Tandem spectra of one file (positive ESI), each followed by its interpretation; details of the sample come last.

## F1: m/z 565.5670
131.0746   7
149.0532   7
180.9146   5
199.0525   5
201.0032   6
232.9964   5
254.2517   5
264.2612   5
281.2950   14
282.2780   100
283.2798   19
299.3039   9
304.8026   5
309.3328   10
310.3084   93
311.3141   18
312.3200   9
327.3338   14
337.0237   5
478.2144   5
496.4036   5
Composition C36H73N2O2+; not identified further. This scan alone may not settle the call. Retention time: 546 s.

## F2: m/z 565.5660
133.0993   4
211.9859   3
263.1685   3
281.2955   16 C18H37N2+
282.2777   93 C18H36NO+
283.2793   26
284.2832   7
299.3085   17
300.3068   3
300.3311   3
309.3289   19
310.3098   100 C20H40NO+
311.2328   2
311.3139   23
325.2288   2
327.3415   14
328.3385   6
329.3443   5
464.0133   3
525.0514   3
Likely N-[2-(hexadecanoylamino)ethyl]octadecanamide, CCCCCCCCCCCCCCCCCC(=O)NCCNC(=O)CCCCCCCCCCCCCCC or a close isomer (C36H72N2O2, [M+H]+). Likely class: Fatty Acyls. This scan alone may not settle the call. Retention time: 563 s.
Possible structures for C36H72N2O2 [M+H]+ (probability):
  N-[2-(hexadecanoylamino)ethyl]octadecanamide, CCCCCCCCCCCCCCCCCC(=O)NCCNC(=O)CCCCCCCCCCCCCCC (0.73)
  something else (0.27)

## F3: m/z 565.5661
135.9781   3
155.8841   3
215.9557   3
215.9929   3
240.9809   3
254.2517   3
281.2966   21
282.2778   90 C18H36NO+
283.2842   16
284.2892   4
299.0685   3
299.3065   15 C18H39N2O+
309.3229   12
310.1433   4
310.3097   100 C20H40NO+
311.3105   28
312.3293   3
327.3350   19
328.3343   6
365.1001   3
432.3141   3
475.1651   3
565.5737   3
Likely N-[2-(hexadecanoylamino)ethyl]octadecanamide, CCCCCCCCCCCCCCCCCC(=O)NCCNC(=O)CCCCCCCCCCCCCCC or a close isomer (C36H72N2O2, [M+H]+). Likely class: Fatty Acyls. This scan alone may not settle the call. Retention time: 565 s.
Possible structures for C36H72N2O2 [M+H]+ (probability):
  N-[2-(hexadecanoylamino)ethyl]octadecanamide, CCCCCCCCCCCCCCCCCC(=O)NCCNC(=O)CCCCCCCCCCCCCCC (0.73)
  something else (0.27)

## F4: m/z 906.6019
165.1588   3
188.0904   8
206.1042   6
220.0377   5 C7H11NO5P+
235.1382   4
250.0562   4
267.2723   4
268.0511   3
269.0734   3
283.9955   10 C10H7NO7P+
286.0689   13 C8H17NO8P+
304.0741   4
305.9793   12
306.9877   5
355.1943   4 C15H31O9+
602.3078   4
603.5327   100 C39H71O4+
604.5400   37 C35H75NO4P+
605.5487   9 C39H73O4+
702.2379   4
755.0295   5
822.5581   6
823.5607   6
870.5903   5
884.2478   3
904.4822   5
Tentative composition C47H89NO13P+. This scan alone may not settle the call. Retention time: 570 s.

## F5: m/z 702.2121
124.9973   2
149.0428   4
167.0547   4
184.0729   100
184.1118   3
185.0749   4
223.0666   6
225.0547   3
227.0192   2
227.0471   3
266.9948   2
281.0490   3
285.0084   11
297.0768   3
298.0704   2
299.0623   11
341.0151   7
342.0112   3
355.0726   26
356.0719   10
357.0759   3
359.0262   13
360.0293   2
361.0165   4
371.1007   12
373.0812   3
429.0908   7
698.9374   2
Likely siloxane background ion. Retention time: 574 s.

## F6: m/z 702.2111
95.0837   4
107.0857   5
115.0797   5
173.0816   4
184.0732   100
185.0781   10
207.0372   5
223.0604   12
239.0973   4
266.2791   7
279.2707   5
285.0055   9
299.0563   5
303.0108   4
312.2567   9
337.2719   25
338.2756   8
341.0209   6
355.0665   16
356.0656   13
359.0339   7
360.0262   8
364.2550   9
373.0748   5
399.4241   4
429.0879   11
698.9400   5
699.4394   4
Likely siloxane background ion. Retention time: 583 s.

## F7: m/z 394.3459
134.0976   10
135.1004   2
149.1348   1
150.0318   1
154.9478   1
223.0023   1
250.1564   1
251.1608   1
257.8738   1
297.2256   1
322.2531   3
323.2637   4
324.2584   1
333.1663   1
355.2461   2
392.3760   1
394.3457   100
Tentative composition C28H44N+. This scan alone may not settle the call. Retention time: 594 s.

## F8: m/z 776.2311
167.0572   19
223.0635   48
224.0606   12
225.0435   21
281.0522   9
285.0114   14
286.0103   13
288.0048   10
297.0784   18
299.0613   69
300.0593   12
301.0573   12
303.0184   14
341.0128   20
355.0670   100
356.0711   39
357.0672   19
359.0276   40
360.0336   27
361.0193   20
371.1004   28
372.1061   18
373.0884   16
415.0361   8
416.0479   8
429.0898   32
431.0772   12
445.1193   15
Likely siloxane background ion. Retention time: 598 s.

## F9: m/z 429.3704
91.0745   7 C4H11O2+
93.0687   7
116.9886   5
137.0589   5 C8H9O2+
137.0967   9 C9H13O+
139.0406   5
141.0192   4
145.1021   6
147.0759   6
151.0769   9
163.1077   18
165.0912   100 C10H13O2+
166.1297   5
167.0878   6
174.1002   5
177.0915   19 C11H13O2+
178.0968   5
190.0922   4
191.1060   7 C12H15O2+
201.1243   8
204.1104   10
205.1259   18
233.1553   6
245.0318   5
286.8346   5
289.2511   5 C20H33O+
319.3166   5
429.3663   5
Composition C29H49O2+; not identified further. This scan alone may not settle the call. Retention time: 618 s.

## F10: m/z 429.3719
109.0999   2
135.0808   3
136.0901   3
137.0949   8
149.0964   11 C10H13O+
161.0944   2
163.1112   10 C11H15O+
164.0821   9
165.0906   100 C10H13O2+
166.0944   9
173.0943   3
173.1326   3
175.1108   6 C12H15O+
177.0896   19
177.1291   3
179.1072   2
187.1105   6
189.1272   2
191.1070   14 C12H15O2+
201.1254   3
205.1218   19 C13H17O2+
215.1415   3
219.1376   11 C14H19O2+
233.1526   5 C15H21O2+
261.1883   2
275.2011   3
289.2168   2
429.3719   10 C29H49O2+ (precursor)
Ion C29H49O2+, likely [M+H]+ of C29H48O2; structure open. Likely class: Prenol lipids. Retention time: 631 s.
Possible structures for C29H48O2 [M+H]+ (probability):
  C=C(C)CCCC(C)CCCC(C)CCCC1(C)CCc2c(C)c(O)c(C)c(C)c2O1 (0.30)
  C=C(C)C(CCC(C)CCCC(C)C)CCC1(C)CCc2c(C)c(O)c(C)c(C)c2O1 (0.03)
  something else (0.67)

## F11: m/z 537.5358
192.1827   3
209.2029   2
255.0345   3
255.2448   2
281.2935   22 C18H37N2+
282.2784   100 C18H36NO+
282.3419   2
283.2817   31
299.3064   23 C18H39N2O+
301.3277   2
309.3252   2
310.3115   2
339.1888   2
535.3256   4
537.5331   5 C34H69N2O2+ (precursor)
[M+H]+ of C34H68N2O2; a weak lead is N-[2-(hexadecanoylamino)ethyl]hexadecanamide, CCCCCCCCCCCCCCCC(=O)NCCNC(=O)CCCCCCCCCCCCCCC or something close to it. Likely class: Fatty Acyls. Retention time: 676 s.
Possible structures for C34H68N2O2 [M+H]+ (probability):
  N-[2-(hexadecanoylamino)ethyl]hexadecanamide, CCCCCCCCCCCCCCCC(=O)NCCNC(=O)CCCCCCCCCCCCCCC (0.67)
  something else (0.33)

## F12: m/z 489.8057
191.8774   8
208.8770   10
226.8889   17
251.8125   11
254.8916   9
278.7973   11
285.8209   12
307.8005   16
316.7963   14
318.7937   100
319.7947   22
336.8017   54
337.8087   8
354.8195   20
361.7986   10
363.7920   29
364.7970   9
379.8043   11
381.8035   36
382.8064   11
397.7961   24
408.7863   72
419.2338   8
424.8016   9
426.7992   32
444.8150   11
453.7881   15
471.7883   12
Likely inorganic or metal-containing ion. Retention time: 724 s.

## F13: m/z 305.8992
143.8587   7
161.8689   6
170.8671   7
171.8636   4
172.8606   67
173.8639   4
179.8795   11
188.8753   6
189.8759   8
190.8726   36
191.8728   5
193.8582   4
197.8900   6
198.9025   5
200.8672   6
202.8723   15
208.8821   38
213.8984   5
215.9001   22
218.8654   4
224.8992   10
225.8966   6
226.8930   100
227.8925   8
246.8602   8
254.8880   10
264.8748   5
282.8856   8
Likely inorganic or metal-containing ion. Retention time: 740 s.

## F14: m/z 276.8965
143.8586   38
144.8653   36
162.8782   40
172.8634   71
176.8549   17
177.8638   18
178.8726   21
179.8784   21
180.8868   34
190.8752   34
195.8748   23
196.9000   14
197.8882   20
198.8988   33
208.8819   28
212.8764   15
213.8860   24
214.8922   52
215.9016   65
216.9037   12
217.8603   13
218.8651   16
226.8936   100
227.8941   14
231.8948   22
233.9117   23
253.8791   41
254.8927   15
Likely inorganic or metal-containing ion. Retention time: 742 s.

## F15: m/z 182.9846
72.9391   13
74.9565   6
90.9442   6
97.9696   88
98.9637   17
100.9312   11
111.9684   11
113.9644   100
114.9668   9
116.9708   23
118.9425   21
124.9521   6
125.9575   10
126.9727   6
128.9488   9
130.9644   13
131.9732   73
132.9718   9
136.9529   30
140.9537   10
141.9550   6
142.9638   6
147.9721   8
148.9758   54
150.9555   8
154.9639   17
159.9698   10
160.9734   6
Likely inorganic or metal-containing ion. Retention time: 744 s.

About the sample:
Source: Homo sapiens
MS platform: maXis
Sample: clinical group: healthy; extract: methanol-water (4:1); material: breast milk; method: positive ESI, C18 RP-UPLC, maXis Impact, 5 uL injection
MassIVE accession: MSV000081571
